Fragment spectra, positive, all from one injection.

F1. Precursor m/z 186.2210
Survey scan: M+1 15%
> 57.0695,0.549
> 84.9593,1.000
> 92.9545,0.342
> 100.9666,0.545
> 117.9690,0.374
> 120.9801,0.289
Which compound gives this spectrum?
Tentative composition C12H28N+. Some main peaks are unassigned, so the spectrum may be mixed. RT = 807 s CE 35.

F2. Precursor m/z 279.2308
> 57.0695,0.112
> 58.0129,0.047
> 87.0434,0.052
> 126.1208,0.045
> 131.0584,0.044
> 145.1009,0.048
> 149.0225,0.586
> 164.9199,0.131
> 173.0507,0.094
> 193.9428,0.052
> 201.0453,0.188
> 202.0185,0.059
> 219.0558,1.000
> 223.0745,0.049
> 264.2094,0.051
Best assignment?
Ion formula C18H31O2+; adduct and structure open. This scan alone may not settle the call. Some main peaks are unassigned, so the spectrum may be mixed. The spectrum may be mixed. RT = 807 s CE 35.

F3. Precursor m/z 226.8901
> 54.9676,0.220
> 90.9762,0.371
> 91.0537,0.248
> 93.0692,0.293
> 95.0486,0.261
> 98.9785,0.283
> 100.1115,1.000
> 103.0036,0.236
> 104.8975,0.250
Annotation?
Unassigned. The spectrum may be mixed. RT = 810 s CE 35.

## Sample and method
Source: Homo sapiens
Mass spectrometer: Obitrap ID-X Tribrid
Decomposition stage: Skeletonised
Clinical group: deceased body donor
Material: tibial bone
Time: 834 days post-mortem
Method: HILIC, positive ESI, metabolomics
Title: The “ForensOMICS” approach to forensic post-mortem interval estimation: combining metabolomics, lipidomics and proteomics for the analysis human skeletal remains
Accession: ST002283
